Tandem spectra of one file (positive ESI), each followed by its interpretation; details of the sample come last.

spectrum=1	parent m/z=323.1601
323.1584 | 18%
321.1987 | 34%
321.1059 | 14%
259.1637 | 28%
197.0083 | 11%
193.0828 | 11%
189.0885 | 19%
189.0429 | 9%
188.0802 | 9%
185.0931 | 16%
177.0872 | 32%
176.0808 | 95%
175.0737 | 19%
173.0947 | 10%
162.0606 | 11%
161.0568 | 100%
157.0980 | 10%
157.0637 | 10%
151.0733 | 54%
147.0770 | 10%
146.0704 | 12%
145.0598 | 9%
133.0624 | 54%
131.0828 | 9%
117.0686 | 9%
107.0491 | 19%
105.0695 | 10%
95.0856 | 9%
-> Tentative composition C21H23O3+. A better scan would help confirm this. Much of the strong signal is not assigned to this ion. RT 5.9 min.

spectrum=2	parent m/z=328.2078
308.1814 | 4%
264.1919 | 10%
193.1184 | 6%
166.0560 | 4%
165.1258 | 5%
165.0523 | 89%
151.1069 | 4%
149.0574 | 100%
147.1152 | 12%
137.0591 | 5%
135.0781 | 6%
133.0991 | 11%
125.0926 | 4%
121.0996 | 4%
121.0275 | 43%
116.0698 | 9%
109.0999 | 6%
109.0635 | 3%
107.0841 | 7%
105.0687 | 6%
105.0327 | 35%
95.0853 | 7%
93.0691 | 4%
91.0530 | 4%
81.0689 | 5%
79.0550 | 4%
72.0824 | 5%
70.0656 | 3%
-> C17H30NO5+; most likely C17H26O5 as [M+NH4]+. No structure assigned. Much of the strong signal is not assigned to this ion. RT 5.2 min.

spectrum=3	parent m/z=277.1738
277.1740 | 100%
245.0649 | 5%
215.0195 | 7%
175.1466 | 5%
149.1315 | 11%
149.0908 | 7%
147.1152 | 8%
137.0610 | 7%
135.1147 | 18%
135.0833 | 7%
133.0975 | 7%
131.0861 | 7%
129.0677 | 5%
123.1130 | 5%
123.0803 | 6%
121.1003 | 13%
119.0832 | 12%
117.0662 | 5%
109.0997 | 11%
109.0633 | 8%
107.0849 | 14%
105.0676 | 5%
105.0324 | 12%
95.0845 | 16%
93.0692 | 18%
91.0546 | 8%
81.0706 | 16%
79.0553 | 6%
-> Tentative composition C15H26NaO3+. A better scan would help confirm this. RT 5.3 min.
Peaks:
79.0553 C6H7+
81.0706 C6H9+
91.0546 C7H7+
123.0803 C8H11O+
131.0861 C10H11+
137.0610 C8H9O2+
277.1740 C15H26NaO3+ precursor
Chance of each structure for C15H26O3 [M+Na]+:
6-Acetoxydihydrotheaspirane, CC(=O)OC1(C)CCCC(C)(C)C12CCC(C)O2: 43%
something else: 57%

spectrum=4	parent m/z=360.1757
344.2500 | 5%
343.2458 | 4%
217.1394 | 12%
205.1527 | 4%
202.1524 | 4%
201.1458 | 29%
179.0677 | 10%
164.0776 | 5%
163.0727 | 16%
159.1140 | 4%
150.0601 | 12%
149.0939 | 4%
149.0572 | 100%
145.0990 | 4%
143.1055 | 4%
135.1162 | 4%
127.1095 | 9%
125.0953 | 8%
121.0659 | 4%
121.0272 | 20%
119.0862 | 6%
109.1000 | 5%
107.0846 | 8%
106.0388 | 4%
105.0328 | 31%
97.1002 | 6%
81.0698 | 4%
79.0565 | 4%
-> C20H26NO5+; most likely C20H22O5 as [M+NH4]+. No structure assigned. Much of the strong signal is not assigned to this ion. RT 6.0 min.

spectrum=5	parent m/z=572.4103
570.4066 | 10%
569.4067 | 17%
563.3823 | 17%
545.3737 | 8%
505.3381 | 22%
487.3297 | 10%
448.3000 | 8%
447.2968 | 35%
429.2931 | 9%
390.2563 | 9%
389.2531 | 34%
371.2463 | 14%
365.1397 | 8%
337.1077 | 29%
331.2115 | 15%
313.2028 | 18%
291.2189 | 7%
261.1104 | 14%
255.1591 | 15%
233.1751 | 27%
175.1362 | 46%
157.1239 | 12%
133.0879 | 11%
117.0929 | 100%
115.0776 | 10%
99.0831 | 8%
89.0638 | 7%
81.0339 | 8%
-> Tentative composition C31H58NO8+. This spectrum alone may not be enough to confirm it. RT 8.1 min.
Peaks:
81.0339 C5H5O+
157.1239 C9H17O2+
233.1751 C12H25O4+
255.1591 C14H23O4+
261.1104 C15H17O4+
313.2028 C17H29O5+
331.2115 C17H31O6+
371.2463 C20H35O6+
389.2531 C20H37O7+
447.2968 C23H43O8+
487.3297 C26H47O8+ (loss of C5H11N)

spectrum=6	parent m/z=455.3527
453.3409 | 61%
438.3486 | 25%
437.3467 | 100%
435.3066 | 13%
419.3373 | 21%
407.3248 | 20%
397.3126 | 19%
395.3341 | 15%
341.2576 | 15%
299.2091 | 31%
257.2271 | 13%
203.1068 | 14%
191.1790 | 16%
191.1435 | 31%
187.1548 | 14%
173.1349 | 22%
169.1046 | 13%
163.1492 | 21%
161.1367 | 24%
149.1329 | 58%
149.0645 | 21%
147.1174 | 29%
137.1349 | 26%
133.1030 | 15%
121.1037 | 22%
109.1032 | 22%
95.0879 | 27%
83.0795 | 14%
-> Tentative composition C30H47O3+. RT 8.5 min.

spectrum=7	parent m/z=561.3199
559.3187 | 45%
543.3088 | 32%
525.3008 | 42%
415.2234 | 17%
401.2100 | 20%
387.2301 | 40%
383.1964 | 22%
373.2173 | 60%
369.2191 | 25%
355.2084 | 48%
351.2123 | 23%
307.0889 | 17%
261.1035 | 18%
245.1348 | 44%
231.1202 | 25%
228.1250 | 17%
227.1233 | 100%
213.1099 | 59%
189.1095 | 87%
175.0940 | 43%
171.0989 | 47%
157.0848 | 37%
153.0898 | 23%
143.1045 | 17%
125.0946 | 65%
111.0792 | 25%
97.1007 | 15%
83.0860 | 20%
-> Tentative composition C28H49O11+. A better scan would help confirm this. RT 5.6 min.

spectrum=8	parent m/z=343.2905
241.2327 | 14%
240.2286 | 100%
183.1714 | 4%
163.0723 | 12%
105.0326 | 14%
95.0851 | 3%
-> Composition C19H39N2O3+; not identified further. Much of the strong signal is not assigned to this ion. RT 5.2 min.

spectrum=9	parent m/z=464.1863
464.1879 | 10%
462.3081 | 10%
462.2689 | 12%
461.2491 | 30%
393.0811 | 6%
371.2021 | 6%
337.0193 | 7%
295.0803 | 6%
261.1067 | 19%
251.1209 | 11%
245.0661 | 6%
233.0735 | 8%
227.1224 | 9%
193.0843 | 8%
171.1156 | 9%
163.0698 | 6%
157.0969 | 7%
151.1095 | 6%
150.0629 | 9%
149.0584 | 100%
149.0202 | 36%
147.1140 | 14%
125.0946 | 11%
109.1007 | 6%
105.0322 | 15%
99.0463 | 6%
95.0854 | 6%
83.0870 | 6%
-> Tentative composition C23H30NO9+. A better scan would help confirm this. RT 5.2 min.

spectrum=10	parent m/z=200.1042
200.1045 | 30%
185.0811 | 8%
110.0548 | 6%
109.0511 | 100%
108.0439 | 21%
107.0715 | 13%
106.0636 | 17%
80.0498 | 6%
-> [M+H]+ of C13H13NO; a weak lead is 3-(4-methylanilino)phenol, Cc1ccc(Nc2cccc(O)c2)cc1 or something close to it. RT 5.1 min.
Peaks:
80.0498 C5H6N+
106.0636 C7H8N+ (loss of C6H6O)
108.0439 C6H6NO+ (loss of C7H8)
200.1045 C13H14NO+ precursor

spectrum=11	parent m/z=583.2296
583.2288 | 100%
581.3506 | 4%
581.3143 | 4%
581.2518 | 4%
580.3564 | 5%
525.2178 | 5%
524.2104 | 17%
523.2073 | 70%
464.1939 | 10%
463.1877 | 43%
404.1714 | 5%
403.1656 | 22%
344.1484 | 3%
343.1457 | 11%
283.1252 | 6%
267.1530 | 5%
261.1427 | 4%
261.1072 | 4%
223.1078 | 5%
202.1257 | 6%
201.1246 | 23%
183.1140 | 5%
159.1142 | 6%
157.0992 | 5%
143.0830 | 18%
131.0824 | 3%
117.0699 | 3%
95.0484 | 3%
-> Tentative composition C26H40NaO13+. RT 5.1 min.

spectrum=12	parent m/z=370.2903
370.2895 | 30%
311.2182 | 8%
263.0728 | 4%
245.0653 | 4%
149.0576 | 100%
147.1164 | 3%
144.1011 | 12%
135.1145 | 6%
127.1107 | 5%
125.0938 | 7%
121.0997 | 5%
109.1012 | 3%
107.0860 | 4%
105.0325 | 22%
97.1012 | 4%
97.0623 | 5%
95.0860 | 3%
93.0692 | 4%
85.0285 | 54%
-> Tentative composition C21H40NO4+. A better scan would help confirm this. RT 6.1 min.

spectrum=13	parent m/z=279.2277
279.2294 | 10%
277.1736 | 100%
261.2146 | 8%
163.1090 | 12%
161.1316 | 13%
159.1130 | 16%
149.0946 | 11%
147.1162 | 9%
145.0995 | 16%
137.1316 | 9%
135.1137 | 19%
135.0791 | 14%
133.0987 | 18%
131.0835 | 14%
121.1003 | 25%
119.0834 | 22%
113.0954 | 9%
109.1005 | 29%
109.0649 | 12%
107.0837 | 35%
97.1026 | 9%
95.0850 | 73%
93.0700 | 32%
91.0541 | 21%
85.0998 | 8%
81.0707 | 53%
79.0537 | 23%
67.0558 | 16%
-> Tentative composition C16H32NaO2+. May be an in-source fragment. RT 5.5 min.
Peaks:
67.0558 C5H7+
81.0707 C6H9+
85.0998 C6H13+
93.0700 C7H9+
95.0850 C7H11+
97.1026 C7H13+
113.0954 C7H13O+
163.1090 C9H16NaO+
279.2294 C16H32NaO2+ precursor

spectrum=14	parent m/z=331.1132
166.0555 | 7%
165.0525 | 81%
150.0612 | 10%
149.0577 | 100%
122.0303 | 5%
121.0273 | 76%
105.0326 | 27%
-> C18H19O6+; most likely C18H18O6 as [M+H]+. No structure assigned. RT 5.2 min.
Peaks:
105.0326 C7H5O+
121.0273 C7H5O2+
149.0577 C9H9O2+
Chance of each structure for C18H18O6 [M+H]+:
O=C(OCCOCCOC(=O)c1ccc(O)cc1)c1ccccc1 (in silico): 16%
O=C(OCCOCCOC(=O)c1ccccc1O)c1ccccc1 (in silico): 3%
something else: 81%

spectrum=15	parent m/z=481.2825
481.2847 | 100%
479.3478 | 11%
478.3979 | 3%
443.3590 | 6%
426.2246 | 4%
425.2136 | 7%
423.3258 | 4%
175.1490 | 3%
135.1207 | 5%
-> Tentative composition C32H37N2O2+. A better scan would help confirm this. RT 8.2 min.

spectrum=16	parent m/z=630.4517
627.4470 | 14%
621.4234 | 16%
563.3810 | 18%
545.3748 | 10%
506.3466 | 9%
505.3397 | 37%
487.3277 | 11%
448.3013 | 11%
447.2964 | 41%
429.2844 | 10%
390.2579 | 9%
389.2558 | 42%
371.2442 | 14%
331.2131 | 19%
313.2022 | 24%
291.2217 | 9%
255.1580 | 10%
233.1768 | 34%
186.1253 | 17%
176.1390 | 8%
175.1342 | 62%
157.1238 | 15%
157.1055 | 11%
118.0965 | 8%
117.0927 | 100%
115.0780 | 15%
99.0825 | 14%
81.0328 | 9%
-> Tentative composition C32H65NNaO9+. Another ion of the same compound would help confirm this. RT 8.6 min.
Peaks:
117.0927 C6H13O2+
157.1238 C9H17O2+
175.1342 C9H19O3+
313.2022 C17H29O5+
331.2131 C17H31O6+
371.2442 C18H36NaO6+
389.2558 C20H37O7+
429.2844 C21H42NaO7+
487.3277 C24H48NaO8+

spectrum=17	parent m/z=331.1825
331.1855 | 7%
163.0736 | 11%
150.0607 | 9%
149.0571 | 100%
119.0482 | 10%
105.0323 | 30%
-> [M+Na]+ of C18H28O4; best candidate, uncertain: 2-(2-heptoxyethoxy)ethyl benzoate, CCCCCCCOCCOCCOC(=O)c1ccccc1. RT 6.4 min.
Peaks:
149.0571 C7H10NaO2+
331.1855 C18H28NaO4+ precursor
Chance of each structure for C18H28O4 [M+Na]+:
2-(2-heptoxyethoxy)ethyl benzoate, CCCCCCCOCCOCCOC(=O)c1ccccc1: 58%
something else: 42%

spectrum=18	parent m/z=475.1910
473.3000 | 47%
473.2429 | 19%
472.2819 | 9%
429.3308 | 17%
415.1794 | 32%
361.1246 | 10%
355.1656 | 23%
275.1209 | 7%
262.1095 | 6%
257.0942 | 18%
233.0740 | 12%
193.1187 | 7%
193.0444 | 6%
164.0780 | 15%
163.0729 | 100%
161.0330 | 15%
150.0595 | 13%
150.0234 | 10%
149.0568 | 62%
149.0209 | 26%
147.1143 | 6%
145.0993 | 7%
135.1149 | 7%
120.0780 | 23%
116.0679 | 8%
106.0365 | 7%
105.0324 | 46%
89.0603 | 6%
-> Tentative composition C25H31O9+. Another ion of the same compound would help confirm this. Much of the strong signal is not assigned to this ion. RT 5.7 min.

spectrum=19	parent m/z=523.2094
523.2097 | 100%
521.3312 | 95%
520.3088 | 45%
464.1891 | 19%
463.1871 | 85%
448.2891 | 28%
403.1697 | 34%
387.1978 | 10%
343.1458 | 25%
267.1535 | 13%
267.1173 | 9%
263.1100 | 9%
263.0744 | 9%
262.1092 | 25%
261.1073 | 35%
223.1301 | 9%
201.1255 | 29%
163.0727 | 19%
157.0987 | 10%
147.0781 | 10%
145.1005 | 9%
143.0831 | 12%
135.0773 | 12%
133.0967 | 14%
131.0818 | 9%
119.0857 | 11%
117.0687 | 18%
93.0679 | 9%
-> Tentative composition C24H36NaO11+. A better scan would help confirm this. Much of the strong signal is not assigned to this ion. RT 5.1 min.

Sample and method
Species: Homo sapiens
Mass spectrometer: maXis
Preparation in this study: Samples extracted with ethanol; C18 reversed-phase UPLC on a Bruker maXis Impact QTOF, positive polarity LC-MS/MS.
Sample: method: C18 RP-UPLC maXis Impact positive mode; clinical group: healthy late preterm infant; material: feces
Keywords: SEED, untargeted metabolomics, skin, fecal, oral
